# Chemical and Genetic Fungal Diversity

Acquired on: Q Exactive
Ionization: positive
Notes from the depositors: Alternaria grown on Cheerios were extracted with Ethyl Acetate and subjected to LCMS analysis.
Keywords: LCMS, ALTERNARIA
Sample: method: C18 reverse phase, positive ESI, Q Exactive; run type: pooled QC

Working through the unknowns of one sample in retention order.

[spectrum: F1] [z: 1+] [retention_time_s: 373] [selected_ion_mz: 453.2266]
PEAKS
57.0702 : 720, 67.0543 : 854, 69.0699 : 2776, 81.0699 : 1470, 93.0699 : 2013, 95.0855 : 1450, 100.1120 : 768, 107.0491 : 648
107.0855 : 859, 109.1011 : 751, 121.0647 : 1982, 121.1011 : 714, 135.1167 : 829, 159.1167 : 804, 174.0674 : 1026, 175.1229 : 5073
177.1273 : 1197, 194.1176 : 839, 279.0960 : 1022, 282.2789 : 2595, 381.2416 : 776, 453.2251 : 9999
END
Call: The ion is C27H33O6+. A better scan would help confirm this. Estimated probability 0.94.
Fragment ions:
57.0702 = C4H9+
67.0543 = C5H7+
69.0699 = C5H9+
81.0699 = C6H9+
93.0699 = C7H9+
95.0855 = C7H11+
107.0491 = C7H7O+
107.0855 = C8H11+
109.1011 = C8H13+
121.0647 = C8H9O+
121.1011 = C9H13+
135.1167 = C10H15+
159.1167 = C12H15+
174.0674 = C11H10O2+•
381.2416 = C25H33O3+
453.2251 = C27H33O6+ (precursor)

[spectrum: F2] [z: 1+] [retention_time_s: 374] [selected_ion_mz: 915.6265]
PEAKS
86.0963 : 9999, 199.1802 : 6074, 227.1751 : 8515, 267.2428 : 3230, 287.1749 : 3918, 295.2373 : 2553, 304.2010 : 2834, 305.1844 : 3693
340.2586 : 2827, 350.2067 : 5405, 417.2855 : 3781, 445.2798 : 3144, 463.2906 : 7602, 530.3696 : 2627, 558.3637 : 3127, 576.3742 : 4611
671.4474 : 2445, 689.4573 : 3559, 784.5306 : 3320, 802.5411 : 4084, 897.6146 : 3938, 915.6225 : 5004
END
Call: Tentative composition C48H83N8O9+. A better scan would help confirm this. Estimated probability 0.74.
Fragment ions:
86.0963 = C5H12N+
199.1802 = C11H23N2O+
227.1751 = C12H23N2O2+
267.2428 = C16H31N2O+
287.1749 = C17H23N2O2+
295.2373 = C17H31N2O2+
304.2010 = C17H26N3O2+
305.1844 = C15H23N5O2+•
340.2586 = C18H34N3O3+
350.2067 = C18H28N3O4+
576.3742 = C30H50N5O6+
671.4474 = C36H59N6O6+
784.5306 = C42H70N7O7+
802.5411 = C42H72N7O8+
897.6146 = C48H81N8O8+
915.6225 = C48H83N8O9+ (precursor)

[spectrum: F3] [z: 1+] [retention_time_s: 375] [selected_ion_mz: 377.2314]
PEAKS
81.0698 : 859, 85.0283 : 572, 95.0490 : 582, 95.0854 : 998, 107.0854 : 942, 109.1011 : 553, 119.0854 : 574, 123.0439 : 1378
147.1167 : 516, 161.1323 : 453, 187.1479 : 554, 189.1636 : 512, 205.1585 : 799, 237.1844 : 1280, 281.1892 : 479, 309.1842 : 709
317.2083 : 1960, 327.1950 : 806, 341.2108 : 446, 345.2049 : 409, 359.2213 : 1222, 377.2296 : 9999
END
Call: The ion is C22H33O5+. A better scan would help confirm this. Estimated probability 0.93.
Fragment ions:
81.0698 = C6H9+
85.0283 = C4H5O2+
95.0490 = C6H7O+
95.0854 = C7H11+
107.0854 = C8H11+
109.1011 = C8H13+
119.0854 = C9H11+
123.0439 = C7H7O2+
147.1167 = C11H15+
161.1323 = C12H17+
187.1479 = C14H19+
189.1636 = C14H21+
205.1585 = C14H21O+
237.1844 = C15H25O2+
281.1892 = C20H25O+
309.1842 = C21H25O2+
327.1950 = C21H27O3+
341.2108 = C22H29O3+
345.2049 = C21H29O4+
359.2213 = C22H31O4+
377.2296 = C22H33O5+ (precursor)
